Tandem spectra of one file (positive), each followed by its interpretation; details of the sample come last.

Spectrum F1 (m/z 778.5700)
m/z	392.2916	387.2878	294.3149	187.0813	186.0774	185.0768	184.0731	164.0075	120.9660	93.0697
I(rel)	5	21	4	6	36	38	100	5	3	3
assignment	C20H43NO4P+	C25H39O3+	C20H40N+	-	-	-	C5H15NO4P+	-	-	-
-> Best ion formula, uncertain: C45H81NO7P+. This scan alone may not settle the call. Confidence 0.89. Retention 52.9 min.

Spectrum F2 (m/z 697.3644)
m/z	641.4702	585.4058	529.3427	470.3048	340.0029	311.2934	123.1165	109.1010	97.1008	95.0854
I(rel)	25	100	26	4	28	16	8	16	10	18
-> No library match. No confident formula. Low-mass fragments fit 123.1165 C9H15+, 109.1010 C8H13+, 97.1008 C7H13+, 95.0854 C7H11+. Retention 52.9 min.

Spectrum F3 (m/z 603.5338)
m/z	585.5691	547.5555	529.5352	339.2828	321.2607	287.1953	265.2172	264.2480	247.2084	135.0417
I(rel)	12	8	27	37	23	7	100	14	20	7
assignment	-	-	C37H69O+ (loss of C2H2O3)	-	-	-	C17H29O2+	-	-	-
-> Best ion formula, uncertain: C39H71O4+. Confidence 0.78. Retention 53.5 min.

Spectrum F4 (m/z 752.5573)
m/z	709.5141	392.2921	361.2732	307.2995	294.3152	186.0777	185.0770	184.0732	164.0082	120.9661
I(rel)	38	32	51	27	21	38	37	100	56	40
assignment	C41H74O7P+ (loss of C2H5N)	C20H43NO4P+	C23H37O3+	C21H39O+	C20H40N+	-	-	C5H15NO4P+	-	-
-> Best ion formula, uncertain: C43H79NO7P+. Confidence 0.87. Retention 53.5 min.

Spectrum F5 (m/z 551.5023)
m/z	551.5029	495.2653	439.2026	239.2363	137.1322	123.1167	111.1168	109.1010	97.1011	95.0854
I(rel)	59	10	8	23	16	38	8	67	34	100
assignment	C35H67O4+ (precursor)	-	-	C16H31O+	C10H17+	C9H15+	C8H15+	C8H13+	C7H13+	C7H11+
-> Composition C35H67O4+; not identified further. Confidence 1.00. Retention 53.6 min.

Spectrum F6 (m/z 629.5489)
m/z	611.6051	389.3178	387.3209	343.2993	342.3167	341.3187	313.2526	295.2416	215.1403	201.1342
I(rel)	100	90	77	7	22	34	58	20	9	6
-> Composition C41H73O4+; not identified further. This scan alone may not settle the call. Much of the strong signal is not assigned to this ion. Retention 53.8 min.

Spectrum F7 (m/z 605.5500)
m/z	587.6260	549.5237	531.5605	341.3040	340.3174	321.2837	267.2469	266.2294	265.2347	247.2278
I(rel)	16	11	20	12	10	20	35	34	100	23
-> Best ion formula, uncertain: C39H73O4+. Retention 53.8 min.

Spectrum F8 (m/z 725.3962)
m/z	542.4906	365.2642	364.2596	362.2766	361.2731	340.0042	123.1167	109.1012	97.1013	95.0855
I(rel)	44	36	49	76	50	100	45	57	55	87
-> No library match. No confident formula. Low-mass fragments fit 123.1167 C9H15+, 109.1012 C8H13+, 97.1013 C7H13+, 95.0855 C7H11+. Retention 54.1 min.

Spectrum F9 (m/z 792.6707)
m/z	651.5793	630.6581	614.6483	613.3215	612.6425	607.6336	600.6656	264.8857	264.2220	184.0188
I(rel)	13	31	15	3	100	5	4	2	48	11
assignment	-	-	-	-	C43H82N+	-	-	-	-	-
-> A weak lead: HexCer 42:2;O2, C48H91NO8, [M+H-H2O]+. This scan alone may not settle the call. Confidence 0.56. Retention 54.1 min.

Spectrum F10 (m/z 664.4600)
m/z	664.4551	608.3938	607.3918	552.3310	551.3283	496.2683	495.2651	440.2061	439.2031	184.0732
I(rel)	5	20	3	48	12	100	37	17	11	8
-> Best ion formula, uncertain: C42H64O4P+. What was isolated is the M+1 isotope of that ion. Retention 54.3 min.

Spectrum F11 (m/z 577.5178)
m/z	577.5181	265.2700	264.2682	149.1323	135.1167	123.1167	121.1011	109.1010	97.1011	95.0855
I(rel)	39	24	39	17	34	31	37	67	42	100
assignment	C37H69O4+ (precursor)	-	-	C11H17+	C10H15+	C9H15+	C9H13+	C8H13+	C7H13+	C7H11+
-> Likely formula C37H70O5 ([M+H-H2O]+, ion C37H69O4+). Confidence 0.93. Retention 54.5 min.

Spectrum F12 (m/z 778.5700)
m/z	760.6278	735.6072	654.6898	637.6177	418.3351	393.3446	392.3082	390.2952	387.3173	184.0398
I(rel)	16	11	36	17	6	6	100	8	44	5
assignment	-	-	-	C44H79NO+•	-	-	-	-	-	C11H6NO2+
-> Best ion formula, uncertain: C45H81NO7P+. This scan alone may not settle the call. Confidence 0.78. Retention 54.5 min.

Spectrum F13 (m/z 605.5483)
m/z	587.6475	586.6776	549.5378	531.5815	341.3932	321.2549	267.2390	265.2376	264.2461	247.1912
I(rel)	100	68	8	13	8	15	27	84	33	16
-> Composition C39H73O4+; not identified further. This scan alone may not settle the call. Much of the strong signal is not assigned to this ion. Retention 54.8 min.

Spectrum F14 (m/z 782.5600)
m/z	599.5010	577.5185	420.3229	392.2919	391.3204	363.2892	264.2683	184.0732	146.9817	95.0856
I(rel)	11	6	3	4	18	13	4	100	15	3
assignment	-	-	-	-	C25H43O3+	C23H39O3+	C18H34N+	-	C2H5NaO4P+	-
-> Best ion formula, uncertain: C42H82NNaO8P+. Confidence 0.64. Retention 54.9 min.

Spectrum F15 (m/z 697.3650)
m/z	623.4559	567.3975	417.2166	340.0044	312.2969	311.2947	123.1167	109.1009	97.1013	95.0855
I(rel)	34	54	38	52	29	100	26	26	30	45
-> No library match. No confident formula. Low-mass fragments fit 123.1167 C9H15+, 109.1009 C8H13+, 97.1013 C7H13+, 95.0855 C7H11+. Retention 55.1 min.

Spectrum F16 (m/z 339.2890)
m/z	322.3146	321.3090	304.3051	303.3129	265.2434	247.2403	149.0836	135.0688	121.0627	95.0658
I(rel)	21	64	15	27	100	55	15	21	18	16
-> Best ion formula, uncertain: C21H39O3+. This scan alone may not settle the call. Much of the strong signal is not assigned to this ion. Retention 56.5 min.

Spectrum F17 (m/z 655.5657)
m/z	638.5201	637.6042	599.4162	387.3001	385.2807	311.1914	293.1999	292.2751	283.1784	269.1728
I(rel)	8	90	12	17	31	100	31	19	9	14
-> Composition C43H75O4+; not identified further. This scan alone may not settle the call. Much of the strong signal is not assigned to this ion. Retention 56.5 min.

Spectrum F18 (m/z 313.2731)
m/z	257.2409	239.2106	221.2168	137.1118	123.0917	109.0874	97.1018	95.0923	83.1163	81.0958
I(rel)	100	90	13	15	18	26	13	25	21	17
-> Composition C19H37O3+; not identified further. This scan alone may not settle the call. Much of the strong signal is not assigned to this ion. Retention 56.7 min.

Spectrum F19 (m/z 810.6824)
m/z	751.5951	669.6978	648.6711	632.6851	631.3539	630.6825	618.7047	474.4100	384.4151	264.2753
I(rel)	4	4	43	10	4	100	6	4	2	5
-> Best ion formula, uncertain: C48H92NO8+. This scan alone may not settle the call. Retention 56.9 min.

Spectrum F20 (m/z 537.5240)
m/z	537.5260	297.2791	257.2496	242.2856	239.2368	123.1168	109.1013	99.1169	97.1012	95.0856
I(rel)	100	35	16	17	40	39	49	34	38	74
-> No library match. Tentative formulas, best first: C35H69O3+, score 0.49. Low-mass fragments fit 123.1168 C9H15+, 109.1013 C8H13+, 99.1169 C7H15+, 97.1012 C7H13+, 95.0856 C7H11+. Retention 57.0 min.

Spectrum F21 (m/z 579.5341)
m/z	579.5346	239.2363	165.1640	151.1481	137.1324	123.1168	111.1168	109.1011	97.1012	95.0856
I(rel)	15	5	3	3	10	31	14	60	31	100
assignment	C37H71O4+ (precursor)	C16H31O+	-	-	C10H17+	C9H15+	C8H15+	C8H13+	C7H13+	C7H11+
-> Best ion formula, uncertain: C37H71O4+. Retention 57.1 min.

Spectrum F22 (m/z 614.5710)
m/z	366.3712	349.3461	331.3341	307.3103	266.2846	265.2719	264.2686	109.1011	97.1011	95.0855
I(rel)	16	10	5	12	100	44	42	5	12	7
assignment	C24H48NO+	-	C24H43+	-	C18H36N+	-	C18H34N+	C8H13+	C7H13+	C7H11+
-> Best ion formula, uncertain: C37H76NO5+. This scan alone may not settle the call. Confidence 0.72. Retention 57.3 min.

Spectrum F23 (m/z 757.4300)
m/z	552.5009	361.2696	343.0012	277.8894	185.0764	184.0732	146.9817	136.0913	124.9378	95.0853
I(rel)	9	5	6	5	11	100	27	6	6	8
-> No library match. No confident formula. Low-mass fragments fit 95.0853 C7H11+. Retention 57.7 min.

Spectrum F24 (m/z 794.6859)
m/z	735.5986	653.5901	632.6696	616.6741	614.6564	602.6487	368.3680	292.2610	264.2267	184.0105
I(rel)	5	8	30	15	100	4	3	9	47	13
assignment	-	-	C43H86NO+	C43H86N+	C43H84N+	-	-	-	-	-
-> Likely formula C48H93NO8 ([M+H-H2O]+, ion C48H92NO7+). This scan alone may not settle the call. Confidence 0.90. Retention 58.4 min.

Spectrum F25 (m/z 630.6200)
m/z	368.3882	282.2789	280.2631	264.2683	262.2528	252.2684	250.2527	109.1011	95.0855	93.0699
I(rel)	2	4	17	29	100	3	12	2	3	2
assignment	-	-	C18H34NO+	C18H34N+	C18H32N+	-	C17H32N+	-	-	-
-> A weak lead: Cer 42:2;O2, C42H81NO3, [M+H-H2O]+. Confidence 0.65. Retention 58.4 min.

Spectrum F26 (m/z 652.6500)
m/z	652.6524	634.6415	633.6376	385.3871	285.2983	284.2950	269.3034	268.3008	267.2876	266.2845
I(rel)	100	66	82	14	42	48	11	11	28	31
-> Composition C42H84NO3+; not identified further. What was isolated is the M+2 isotope of that ion. Retention 58.5 min.

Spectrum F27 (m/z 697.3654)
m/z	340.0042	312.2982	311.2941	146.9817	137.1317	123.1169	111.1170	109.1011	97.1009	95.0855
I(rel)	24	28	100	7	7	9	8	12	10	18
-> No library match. No confident formula. Low-mass fragments fit 137.1317 C10H17+, 123.1169 C9H15+, 111.1170 C8H15+, 109.1011 C8H13+, 97.1009 C7H13+, 95.0855 C7H11+. Retention 58.9 min.

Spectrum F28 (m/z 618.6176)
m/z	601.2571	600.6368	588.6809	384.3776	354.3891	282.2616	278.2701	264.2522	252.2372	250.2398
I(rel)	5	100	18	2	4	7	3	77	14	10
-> Composition C41H80NO2+; not identified further. This scan alone may not settle the call. Much of the strong signal is not assigned to this ion. Retention 59.5 min.

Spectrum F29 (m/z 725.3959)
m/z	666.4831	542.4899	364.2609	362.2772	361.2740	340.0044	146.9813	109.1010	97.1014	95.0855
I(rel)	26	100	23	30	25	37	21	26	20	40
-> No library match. No confident formula. Low-mass fragments fit 109.1010 C8H13+, 97.1014 C7H13+, 95.0855 C7H11+. Retention 59.5 min.

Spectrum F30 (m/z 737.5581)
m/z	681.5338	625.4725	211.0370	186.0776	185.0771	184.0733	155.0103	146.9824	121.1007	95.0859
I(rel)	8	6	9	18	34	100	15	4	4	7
assignment	C39H74N2O5P+ (loss of C3H4O)	-	C6H12O6P+	-	-	C5H15NO4P+	C3H8O5P+	-	C9H13+	C7H11+
-> Likely the lipid SM 37:5;O2 (C42H77N2O6P, [M+H]+). Confidence 0.77. Retention 59.6 min.

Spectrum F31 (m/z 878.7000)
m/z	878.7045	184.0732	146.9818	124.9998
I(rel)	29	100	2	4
assignment	C52H97NO7P+ (precursor)	C5H15NO4P+	-	C2H6O4P+
-> Likely formula C52H96NO7P ([M+H]+, ion C52H97NO7P+). Confidence 0.81. Retention 59.7 min.

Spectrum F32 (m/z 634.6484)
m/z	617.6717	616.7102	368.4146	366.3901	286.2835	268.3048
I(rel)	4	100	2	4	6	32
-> Best ion formula, uncertain: C42H84NO2+. This scan alone may not settle the call. Much of the strong signal is not assigned to this ion. Retention 59.7 min.

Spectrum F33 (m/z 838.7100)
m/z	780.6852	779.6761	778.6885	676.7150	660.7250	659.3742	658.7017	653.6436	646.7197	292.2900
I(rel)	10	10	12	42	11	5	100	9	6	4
assignment	-	C48H91O7+ (loss of C2H5NO)	C48H92NO6+ (loss of C2H4O2)	-	-	-	-	C42H85O4+	C45H92N+	-
-> Likely formula C50H95NO8 ([M+H]+, ion C50H96NO8+). This scan alone may not settle the call. Confidence 0.91. Retention 59.8 min.

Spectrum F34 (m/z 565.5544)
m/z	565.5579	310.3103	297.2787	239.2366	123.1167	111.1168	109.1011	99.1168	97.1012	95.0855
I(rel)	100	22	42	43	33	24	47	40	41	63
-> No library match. Tentative formulas, best first: C37H73O3+, score 0.62. Top candidate: [M+H]+ of C37H72O3. Assuming C37H73O3+: fragments: 297.2787 C19H37O2+, 239.2366 C16H31O+, 123.1167 C9H15+, 111.1168 C8H15+, 109.1011 C8H13+, 99.1168 C7H15+, 97.1012 C7H13+, 95.0855 C7H11+. Retention 60.0 min.

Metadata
Sample origin: Homo sapiens
Instrument: LTQ Orbitrap Velos
Preparation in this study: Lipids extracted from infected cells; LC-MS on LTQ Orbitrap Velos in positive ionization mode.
Sample: material: cells; time: 48 h post-infection; method: lipidomics, positive ionization, LTQ Orbitrap Velos; dose: MOI 5; treatment: icSARS-CoV infection; strain: 2B4
Title: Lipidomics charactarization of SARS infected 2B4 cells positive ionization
